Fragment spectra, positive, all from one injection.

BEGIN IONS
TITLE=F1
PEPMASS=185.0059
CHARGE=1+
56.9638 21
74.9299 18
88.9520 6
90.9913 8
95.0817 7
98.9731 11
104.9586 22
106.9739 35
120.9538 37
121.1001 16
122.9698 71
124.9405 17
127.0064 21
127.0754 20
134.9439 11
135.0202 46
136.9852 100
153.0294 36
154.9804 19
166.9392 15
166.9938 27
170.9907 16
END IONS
Reads as inorganic or metal-containing ion. A better scan would help confirm this. Observed at 8.5 min.

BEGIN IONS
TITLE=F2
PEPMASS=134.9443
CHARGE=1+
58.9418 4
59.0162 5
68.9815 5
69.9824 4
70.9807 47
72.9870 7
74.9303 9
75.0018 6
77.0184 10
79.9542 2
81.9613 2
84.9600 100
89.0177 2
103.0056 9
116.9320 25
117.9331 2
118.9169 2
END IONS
Reads as inorganic or metal-containing ion. Observed at 8.1 min.

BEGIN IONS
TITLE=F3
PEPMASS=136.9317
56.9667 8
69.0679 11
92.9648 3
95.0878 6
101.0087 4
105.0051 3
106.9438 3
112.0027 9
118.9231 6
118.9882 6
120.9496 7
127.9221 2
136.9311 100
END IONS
Reads as inorganic or metal-containing ion. A better scan would help confirm this. Observed at 7.8 min.

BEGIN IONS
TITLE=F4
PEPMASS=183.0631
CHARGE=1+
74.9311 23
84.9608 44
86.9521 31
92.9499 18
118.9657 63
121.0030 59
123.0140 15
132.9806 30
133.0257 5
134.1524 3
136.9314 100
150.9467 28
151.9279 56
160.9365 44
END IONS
Ion formula probably C7H12NaO4+. A better scan would help confirm this. Some main peaks are unassigned, so the spectrum may be mixed. Observed at 7.9 min.

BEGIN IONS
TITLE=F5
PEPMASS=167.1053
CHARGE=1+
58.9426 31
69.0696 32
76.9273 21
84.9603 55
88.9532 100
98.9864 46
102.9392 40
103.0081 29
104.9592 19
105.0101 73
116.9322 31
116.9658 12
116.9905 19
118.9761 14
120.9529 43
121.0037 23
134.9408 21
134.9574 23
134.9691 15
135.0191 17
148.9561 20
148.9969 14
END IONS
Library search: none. Formula: undetermined. Observed at 8.2 min.

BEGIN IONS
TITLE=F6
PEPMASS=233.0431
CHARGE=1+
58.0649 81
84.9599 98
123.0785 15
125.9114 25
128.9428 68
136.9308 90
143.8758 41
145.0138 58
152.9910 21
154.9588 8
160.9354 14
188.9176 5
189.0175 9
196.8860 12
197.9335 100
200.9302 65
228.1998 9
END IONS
Ion formula probably C10H10NaO5+. This ion alone may not settle the call. Some main peaks are unassigned, so the spectrum may be mixed. Observed at 8.6 min.

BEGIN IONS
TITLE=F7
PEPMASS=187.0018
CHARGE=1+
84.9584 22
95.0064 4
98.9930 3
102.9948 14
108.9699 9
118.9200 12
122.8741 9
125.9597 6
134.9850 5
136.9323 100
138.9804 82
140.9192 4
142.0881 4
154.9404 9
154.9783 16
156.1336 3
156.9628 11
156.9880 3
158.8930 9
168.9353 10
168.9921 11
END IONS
Reads as inorganic or metal-containing ion. Observed at 8.2 min.

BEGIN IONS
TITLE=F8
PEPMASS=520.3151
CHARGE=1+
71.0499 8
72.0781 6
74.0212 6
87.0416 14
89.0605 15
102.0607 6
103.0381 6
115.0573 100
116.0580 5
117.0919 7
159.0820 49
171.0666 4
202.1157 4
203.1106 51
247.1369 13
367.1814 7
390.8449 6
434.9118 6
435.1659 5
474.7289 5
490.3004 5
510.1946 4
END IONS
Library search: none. Formula: undetermined. Observed at 8.4 min.

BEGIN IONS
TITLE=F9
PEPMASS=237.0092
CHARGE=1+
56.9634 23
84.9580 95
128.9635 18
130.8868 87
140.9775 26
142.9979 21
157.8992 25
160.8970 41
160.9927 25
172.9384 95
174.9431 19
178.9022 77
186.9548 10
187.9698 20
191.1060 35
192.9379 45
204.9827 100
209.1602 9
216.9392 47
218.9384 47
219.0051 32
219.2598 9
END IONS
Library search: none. Formula: undetermined. Precursor loses CH4O to 204.9827. Observed at 8.0 min.

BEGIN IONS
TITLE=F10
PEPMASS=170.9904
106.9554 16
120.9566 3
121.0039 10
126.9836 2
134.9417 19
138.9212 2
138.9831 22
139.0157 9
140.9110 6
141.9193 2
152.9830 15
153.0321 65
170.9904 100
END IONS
Likely calcium adduct ion: CaC4H7N2OS+. Observed at 8.0 min.

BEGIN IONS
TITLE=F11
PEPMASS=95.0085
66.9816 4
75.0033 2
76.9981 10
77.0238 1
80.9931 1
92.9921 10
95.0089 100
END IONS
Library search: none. Formula: undetermined. Precursor loses H2O to 76.9981, HF to 75.0033. Observed at 8.1 min.

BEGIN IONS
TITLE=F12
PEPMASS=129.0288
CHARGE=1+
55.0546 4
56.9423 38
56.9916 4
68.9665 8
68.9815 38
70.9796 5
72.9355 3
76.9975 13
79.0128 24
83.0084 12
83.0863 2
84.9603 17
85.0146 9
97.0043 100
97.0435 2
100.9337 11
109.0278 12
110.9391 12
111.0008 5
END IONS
Reads as inorganic or metal-containing ion. A better scan would help confirm this. Observed at 8.6 min.

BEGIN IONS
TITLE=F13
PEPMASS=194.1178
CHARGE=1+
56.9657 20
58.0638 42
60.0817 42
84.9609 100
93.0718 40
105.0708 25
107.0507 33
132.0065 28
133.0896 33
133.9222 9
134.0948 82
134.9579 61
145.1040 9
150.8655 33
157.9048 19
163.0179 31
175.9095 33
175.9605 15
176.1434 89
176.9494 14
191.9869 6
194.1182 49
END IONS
Likely formula C11H15NO2 ([M+H]+, ion C11H16NO2+). Some main peaks are unassigned, so the spectrum may be mixed. Observed at 8.5 min.

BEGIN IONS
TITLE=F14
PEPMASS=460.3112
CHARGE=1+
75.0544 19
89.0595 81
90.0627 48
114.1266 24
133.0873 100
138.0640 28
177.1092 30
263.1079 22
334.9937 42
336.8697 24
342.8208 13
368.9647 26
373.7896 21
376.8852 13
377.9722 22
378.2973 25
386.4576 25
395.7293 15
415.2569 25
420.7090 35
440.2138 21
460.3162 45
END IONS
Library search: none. Formula: undetermined. Observed at 8.0 min.

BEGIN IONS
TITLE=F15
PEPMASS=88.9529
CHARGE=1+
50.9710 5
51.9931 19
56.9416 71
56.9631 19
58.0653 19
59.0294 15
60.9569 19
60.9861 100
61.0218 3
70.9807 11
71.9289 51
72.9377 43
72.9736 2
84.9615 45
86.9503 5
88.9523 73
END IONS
Reads as inorganic or metal-containing ion. Observed at 8.6 min.

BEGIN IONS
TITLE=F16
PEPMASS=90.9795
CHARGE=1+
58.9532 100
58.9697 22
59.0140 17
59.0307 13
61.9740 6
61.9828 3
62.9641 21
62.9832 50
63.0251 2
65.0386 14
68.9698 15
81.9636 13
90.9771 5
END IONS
Reads as inorganic or metal-containing ion. Observed at 8.6 min.

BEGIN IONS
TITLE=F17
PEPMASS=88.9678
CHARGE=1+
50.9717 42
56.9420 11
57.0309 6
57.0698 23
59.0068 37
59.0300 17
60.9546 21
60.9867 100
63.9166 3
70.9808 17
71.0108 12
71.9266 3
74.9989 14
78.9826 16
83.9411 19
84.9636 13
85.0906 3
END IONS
Reads as inorganic or metal-containing ion. A better scan would help confirm this. Observed at 8.5 min.

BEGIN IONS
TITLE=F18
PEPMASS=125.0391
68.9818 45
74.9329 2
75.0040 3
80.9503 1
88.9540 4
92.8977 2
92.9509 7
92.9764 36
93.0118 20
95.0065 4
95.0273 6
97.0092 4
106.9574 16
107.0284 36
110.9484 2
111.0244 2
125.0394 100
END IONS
Likely aluminium adduct ion: AlC2H10O4+. Observed at 8.2 min.

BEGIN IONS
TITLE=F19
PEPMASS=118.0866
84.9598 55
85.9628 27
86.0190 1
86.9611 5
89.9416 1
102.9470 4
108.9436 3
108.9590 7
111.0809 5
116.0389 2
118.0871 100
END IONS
Reads as inorganic or metal-containing ion. Observed at 8.6 min.

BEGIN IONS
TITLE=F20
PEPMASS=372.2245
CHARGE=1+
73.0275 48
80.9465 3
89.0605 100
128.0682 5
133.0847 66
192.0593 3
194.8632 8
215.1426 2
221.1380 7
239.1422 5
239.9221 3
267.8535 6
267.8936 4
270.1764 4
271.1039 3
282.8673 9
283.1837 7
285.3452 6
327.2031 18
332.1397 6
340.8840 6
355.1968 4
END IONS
Ion formula probably C15H34NO9+. This ion alone may not settle the call. Observed at 7.9 min.
Fragment ions: 355.1968: C15H31O9+ (NH3 lost); 327.2031: C14H31O8+ (CH3NO lost); 221.1380: C10H21O5+ (C5H13NO4 lost); 89.0605: C4H9O2+

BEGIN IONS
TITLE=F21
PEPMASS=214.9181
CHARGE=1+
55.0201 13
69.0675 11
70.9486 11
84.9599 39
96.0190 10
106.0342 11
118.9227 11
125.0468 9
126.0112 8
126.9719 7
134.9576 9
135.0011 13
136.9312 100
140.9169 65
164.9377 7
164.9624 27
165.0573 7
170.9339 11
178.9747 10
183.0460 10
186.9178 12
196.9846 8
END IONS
Reads as inorganic or metal-containing ion. A better scan would help confirm this. Observed at 7.9 min.

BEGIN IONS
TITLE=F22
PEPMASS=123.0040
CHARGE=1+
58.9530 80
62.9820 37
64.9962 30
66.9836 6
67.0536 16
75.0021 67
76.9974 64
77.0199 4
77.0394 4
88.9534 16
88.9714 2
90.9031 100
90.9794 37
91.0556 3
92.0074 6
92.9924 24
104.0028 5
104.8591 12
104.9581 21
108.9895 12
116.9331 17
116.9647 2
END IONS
Reads as inorganic or metal-containing ion. A better scan would help confirm this. Observed at 8.6 min.

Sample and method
Sample origin: Mus musculus
MS platform: 6545 Q-TOF LC/MS
Preparation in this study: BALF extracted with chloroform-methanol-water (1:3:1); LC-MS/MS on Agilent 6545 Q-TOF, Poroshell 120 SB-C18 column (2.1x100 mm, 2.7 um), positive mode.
Health: ARDS model
Treatment: LPS ARDS plus IL4 engineered EVs
Material: bronchoalveolar lavage fluid
Latitude and longitude as deposited: 40.00 N, 83.02 W
Extract: chloroform-methanol-water (1:3:1)
Dataset: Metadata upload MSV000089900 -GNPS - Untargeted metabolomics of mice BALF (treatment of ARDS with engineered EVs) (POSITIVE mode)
